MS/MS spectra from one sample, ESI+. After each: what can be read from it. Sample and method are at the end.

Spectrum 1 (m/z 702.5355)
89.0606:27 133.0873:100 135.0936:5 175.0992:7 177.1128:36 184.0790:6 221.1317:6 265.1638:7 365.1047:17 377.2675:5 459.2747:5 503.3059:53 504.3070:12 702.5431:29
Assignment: Best ion formula, uncertain: C35H76NO12+. Confidence 0.63. RT = 483 s.
Peaks:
702.5431: C35H76NO12+ precursor
503.3059: C22H47O12+
177.1128: C8H17O4+
175.0992: C8H15O4+
133.0873: C6H13O3+
89.0606: C4H9O2+
Possible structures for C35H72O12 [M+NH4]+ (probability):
CCCCCCCCCCCCCOCCOCCOCCOCCOCCOCCOCCOCCOCCOCCOCCO 0.26
CCCCCCCCCCCC(C)OCCOCCOCCOCCOCCOCCOCCOCCOCCOCCOCCO (in silico) 0.04
not listed 0.70

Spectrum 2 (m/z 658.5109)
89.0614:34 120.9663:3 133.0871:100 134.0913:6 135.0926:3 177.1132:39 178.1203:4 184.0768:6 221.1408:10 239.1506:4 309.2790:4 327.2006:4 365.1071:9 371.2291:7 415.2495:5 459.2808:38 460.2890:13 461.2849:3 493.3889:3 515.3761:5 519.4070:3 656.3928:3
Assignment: Ion C33H72NO11+, likely [M+NH4]+ of C33H68O11; structure open. Confidence 0.89. RT = 484 s.
Peaks:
459.2808: C20H43O11+
371.2291: C16H35O9+
309.2790: C20H37O2+
221.1408: C10H21O5+
184.0768: C12H10NO+
177.1132: C8H17O4+
133.0871: C6H13O3+
89.0614: C4H9O2+
Possible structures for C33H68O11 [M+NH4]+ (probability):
CCCCCCCCCCCC(C)OCCOCCOCCOCCOCCOCCOCCOCCOCCOCCO 0.13
C13-Alcohol-10-ethoxylate, CCCCCCCCCCCCCOCCOCCOCCOCCOCCOCCOCCOCCOCCOCCO 0.11
not listed 0.76

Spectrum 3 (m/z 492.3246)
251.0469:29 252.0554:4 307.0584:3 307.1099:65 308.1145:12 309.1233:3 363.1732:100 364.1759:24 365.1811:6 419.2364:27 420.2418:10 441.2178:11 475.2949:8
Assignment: [M+NH4]+ of C28H43O4P; best candidate, uncertain: bis(2,4-ditert-butylphenyl) hydrogen phosphate, CC(C)(C)c1ccc(OP(=O)(O)Oc2ccc(C(C)(C)C)cc2C(C)(C)C)c(C(C)(C)C)c1. Confidence 0.63. RT = 497 s.
Peaks:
419.2364: C24H36O4P+
363.1732: C20H28O4P+
307.1099: C16H20O4P+
251.0469: C12H12O4P+
Possible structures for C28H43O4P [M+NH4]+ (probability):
bis(2,4-ditert-butylphenyl) hydrogen phosphate, CC(C)(C)c1ccc(OP(=O)(O)Oc2ccc(C(C)(C)C)cc2C(C)(C)C)c(C(C)(C)C)c1 0.63
bis(2,6-ditert-butylphenyl) hydrogen phosphate, CC(C)(C)c1cccc(C(C)(C)C)c1OP(=O)(O)Oc1c(C(C)(C)C)cccc1C(C)(C)C 0.04
bis(3,5-ditert-butylphenyl) hydrogen phosphate, CC(C)(C)c1cc(OP(=O)(O)Oc2cc(C(C)(C)C)cc(C(C)(C)C)c2)cc(C(C)(C)C)c1 0.03
not listed 0.30

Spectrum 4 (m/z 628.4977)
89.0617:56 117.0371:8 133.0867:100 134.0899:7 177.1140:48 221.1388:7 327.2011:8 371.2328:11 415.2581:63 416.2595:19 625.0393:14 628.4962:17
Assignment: Ion C32H70NO10+, likely [M+NH4]+ of C32H66O10; structure open. Class: Organooxygen compounds. Confidence 0.77. RT = 508 s.
Peaks:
415.2581: C18H39O10+
371.2328: C16H35O9+
221.1388: C10H21O5+
177.1140: C8H17O4+
133.0867: C6H13O3+
89.0617: C4H9O2+
Possible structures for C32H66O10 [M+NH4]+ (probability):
CCCCCCCCCCCCCCOCCOCCOCCOCCOCCOCCOCCOCCOCCO 0.29
CCCCCCCCCCCCC(C)OCCOCCOCCOCCOCCOCCOCCOCCOCCO (in silico) 0.04
not listed 0.67

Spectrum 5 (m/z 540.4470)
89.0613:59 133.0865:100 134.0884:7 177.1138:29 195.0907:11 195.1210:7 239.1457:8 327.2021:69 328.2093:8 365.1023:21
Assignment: Tentatively CCCCCCCCCCCCCCOCCOCCOCCOCCOCCOCCOCCO or a related isomer (C28H58O8, [M+NH4]+). Class: Organooxygen compounds. Confidence 0.58. RT = 510 s.
Peaks:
327.2021: C14H31O8+
Possible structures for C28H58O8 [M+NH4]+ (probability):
CCCCCCCCCCCCCCOCCOCCOCCOCCOCCOCCOCCO 0.58
not listed 0.42

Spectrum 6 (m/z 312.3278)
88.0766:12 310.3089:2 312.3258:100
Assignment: Ion C20H42NO+, likely [M+H]+ of C20H41NO; structure open. Confidence 0.70. RT = 564 s.
Peaks:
312.3258: C20H42NO+ precursor
88.0766: C4H10NO+

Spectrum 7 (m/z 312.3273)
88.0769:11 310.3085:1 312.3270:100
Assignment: Ion C20H42NO+, likely [M+H]+ of C20H41NO; structure open. Confidence 0.70. RT = 565 s.
Peaks:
312.3270: C20H42NO+ precursor
88.0769: C4H10NO+

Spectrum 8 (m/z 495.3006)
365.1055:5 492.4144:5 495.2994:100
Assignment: Best ion formula, uncertain: C33H39N2O2+. This scan alone may not settle the call. RT = 588 s

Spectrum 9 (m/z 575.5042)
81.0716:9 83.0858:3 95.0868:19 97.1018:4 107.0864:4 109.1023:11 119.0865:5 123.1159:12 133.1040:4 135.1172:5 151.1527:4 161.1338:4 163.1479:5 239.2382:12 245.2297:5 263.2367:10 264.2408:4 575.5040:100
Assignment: Ion C37H67O4+, likely [M+H-H2O]+ of C37H68O5; structure open. Class: Glycerolipids. Confidence 0.89. RT = 591 s.
Peaks:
575.5040: C37H67O4+ precursor
263.2367: C18H31O+
245.2297: C18H29+
239.2382: C16H31O+
163.1479: C12H19+
161.1338: C12H17+
135.1172: C10H15+
119.0865: C9H11+
109.1023: C8H13+
107.0864: C8H11+
97.1018: C7H13+
95.0868: C7H11+
83.0858: C6H11+
81.0716: C6H9+

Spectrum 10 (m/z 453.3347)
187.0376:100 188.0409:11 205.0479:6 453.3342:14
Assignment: Best ion formula, uncertain: C28H46NaO3+. Confidence 0.58. RT = 637 s.
Peaks:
453.3342: C28H46NaO3+ precursor
187.0376: C9H8NaO3+
Possible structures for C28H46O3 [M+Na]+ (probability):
Cc1c(O)cc2c(c1C=O)OC(C)(CCCC(C)CCCC(C)CCCC(C)C)CC2 0.11
Cc1cc(O)c(C=O)c2c1OC(C)(CCCC(C)CCCC(C)CCCC(C)C)CC2 0.10
CC(=O)c1c(O)ccc2c1OC(C)(CCCC(C)CCCC(C)CCCC(C)C)CC2 0.06
CC(=O)c1cc2c(cc1O)OC(C)(CCCC(C)CCCC(C)CCCC(C)C)CC2 0.04
not listed 0.69

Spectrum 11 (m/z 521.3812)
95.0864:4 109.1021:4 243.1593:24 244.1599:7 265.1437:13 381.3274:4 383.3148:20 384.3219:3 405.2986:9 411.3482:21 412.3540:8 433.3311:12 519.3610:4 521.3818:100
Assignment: Best ion formula, uncertain: C29H54NaO6+. RT = 652 s.
Peaks:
521.3818: C29H54NaO6+ precursor
405.2986: C23H42NaO4+
383.3148: C21H44NaO4+
109.1021: C8H13+
95.0864: C7H11+

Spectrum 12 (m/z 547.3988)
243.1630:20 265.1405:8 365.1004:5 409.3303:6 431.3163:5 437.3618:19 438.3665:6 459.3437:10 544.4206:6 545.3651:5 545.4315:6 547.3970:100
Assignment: Ion formula C31H56NaO6+; adduct and structure open. This scan alone may not settle the call. RT = 653 s

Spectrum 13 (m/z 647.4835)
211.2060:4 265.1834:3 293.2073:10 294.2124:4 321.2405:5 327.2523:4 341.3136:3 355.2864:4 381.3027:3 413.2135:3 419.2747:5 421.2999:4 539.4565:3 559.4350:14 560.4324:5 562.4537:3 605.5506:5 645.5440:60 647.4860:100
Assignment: Best ion formula, uncertain: C37H68NaO7+. This scan alone may not settle the call. RT = 670 s

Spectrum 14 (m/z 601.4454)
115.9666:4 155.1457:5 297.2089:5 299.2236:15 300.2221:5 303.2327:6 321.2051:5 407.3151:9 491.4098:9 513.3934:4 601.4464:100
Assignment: Best ion formula, uncertain: C35H62NaO6+. RT = 683 s.
Peaks:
601.4464: C35H62NaO6+ precursor
321.2051: C17H30NaO4+
297.2089: C17H29O4+

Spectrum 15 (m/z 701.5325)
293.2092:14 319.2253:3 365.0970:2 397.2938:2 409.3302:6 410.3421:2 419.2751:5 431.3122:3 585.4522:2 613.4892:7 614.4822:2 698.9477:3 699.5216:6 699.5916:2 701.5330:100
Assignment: Best ion formula, uncertain: C41H74NaO7+. RT = 701 s.
Peaks:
701.5330: C41H74NaO7+ precursor
585.4522: C35H62NaO5+
409.3302: C23H46NaO4+
397.2938: C21H42NaO5+
319.2253: C18H32NaO3+
293.2092: C16H30NaO3+

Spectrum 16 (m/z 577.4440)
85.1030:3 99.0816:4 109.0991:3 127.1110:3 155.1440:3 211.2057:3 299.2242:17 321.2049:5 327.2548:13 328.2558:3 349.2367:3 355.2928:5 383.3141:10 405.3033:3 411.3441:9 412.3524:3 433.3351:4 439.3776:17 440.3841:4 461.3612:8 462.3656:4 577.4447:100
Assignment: Best ion formula, uncertain: C33H62NaO6+. RT = 704 s.
Peaks:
577.4447: C33H62NaO6+ precursor
461.3612: C27H50NaO4+
433.3351: C25H46NaO4+
411.3441: C23H48NaO4+
405.3033: C23H42NaO4+
383.3141: C21H44NaO4+
349.2367: C19H34NaO4+
321.2049: C17H30NaO4+
299.2242: C17H31O4+
211.2057: C14H27O+
155.1440: C10H19O+
99.0816: C6H11O+
85.1030: C6H13+

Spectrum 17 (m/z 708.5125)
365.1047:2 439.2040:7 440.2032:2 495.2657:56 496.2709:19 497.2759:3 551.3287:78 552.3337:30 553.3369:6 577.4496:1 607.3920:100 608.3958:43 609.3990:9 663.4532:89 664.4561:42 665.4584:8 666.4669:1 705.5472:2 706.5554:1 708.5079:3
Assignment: Candidate ion formulas, none certain: C37H76NO7P2+ (93% of fragment height). RT = 706 s

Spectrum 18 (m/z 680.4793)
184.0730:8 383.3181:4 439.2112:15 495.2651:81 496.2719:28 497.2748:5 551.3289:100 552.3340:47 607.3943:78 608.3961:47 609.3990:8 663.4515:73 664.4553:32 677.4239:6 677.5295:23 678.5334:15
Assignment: Best ion formula, uncertain: C42H67NO4P+. Confidence 0.74. RT = 708 s.
Peaks:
607.3943: C38H56O4P+
551.3289: C34H48O4P+
495.2651: C30H40O4P+
184.0730: C5H15NO4P+

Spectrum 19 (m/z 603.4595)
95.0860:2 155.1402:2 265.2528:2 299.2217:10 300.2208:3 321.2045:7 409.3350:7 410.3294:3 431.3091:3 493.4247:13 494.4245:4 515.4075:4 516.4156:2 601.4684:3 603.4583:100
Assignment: Best ion formula, uncertain: C35H64NaO6+. RT = 711 s.
Peaks:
603.4583: C35H64NaO6+ precursor
515.4075: C31H56NaO4+
321.2045: C17H30NaO4+
95.0860: C7H11+

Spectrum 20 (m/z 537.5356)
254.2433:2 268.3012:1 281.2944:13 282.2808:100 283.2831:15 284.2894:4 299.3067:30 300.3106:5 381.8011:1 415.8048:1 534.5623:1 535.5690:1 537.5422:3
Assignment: Tentatively N-[2-(hexadecanoylamino)ethyl]hexadecanamide, CCCCCCCCCCCCCCCC(=O)NCCNC(=O)CCCCCCCCCCCCCCC or a related isomer (C34H68N2O2, [M+H]+). Class: Fatty Acyls. This scan alone may not settle the call. Confidence 0.60. RT = 718 s.
Peaks:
537.5422: C34H69N2O2+ precursor
299.3067: C18H39N2O+
282.2808: C18H36NO+
Possible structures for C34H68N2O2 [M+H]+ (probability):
N-[2-(hexadecanoylamino)ethyl]hexadecanamide, CCCCCCCCCCCCCCCC(=O)NCCNC(=O)CCCCCCCCCCCCCCC 0.60
not listed 0.40

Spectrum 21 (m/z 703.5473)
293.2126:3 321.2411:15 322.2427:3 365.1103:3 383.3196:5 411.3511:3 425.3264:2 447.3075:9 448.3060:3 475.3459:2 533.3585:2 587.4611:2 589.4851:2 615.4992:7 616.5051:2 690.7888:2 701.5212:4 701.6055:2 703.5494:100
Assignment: Best ion formula, uncertain: C41H76NaO7+. RT = 730 s.
Peaks:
703.5494: C41H76NaO7+ precursor
475.3459: C27H48NaO5+
447.3075: C25H44NaO5+
411.3511: C25H47O4+
383.3196: C23H43O4+
321.2411: C18H34NaO3+

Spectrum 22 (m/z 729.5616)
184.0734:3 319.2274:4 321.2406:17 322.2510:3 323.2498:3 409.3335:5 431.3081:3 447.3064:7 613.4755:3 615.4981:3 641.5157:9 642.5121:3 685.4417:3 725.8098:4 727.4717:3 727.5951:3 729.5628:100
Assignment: Best ion formula, uncertain: C43H78NaO7+. RT = 738 s.
Peaks:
729.5628: C43H78NaO7+ precursor
321.2406: C18H34NaO3+

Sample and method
Source given for the study: food metagenome
Instrument: maXis
This injection: method: C18 reverse phase UHPLC, ESI positive, Bruker maXis impact HD; material: beverage; setting: liquid; food category: beverage_nonalcoholic; extract: ethanol-water (9:1)
Dataset: GFOP - Food - Beverage - Data set 1
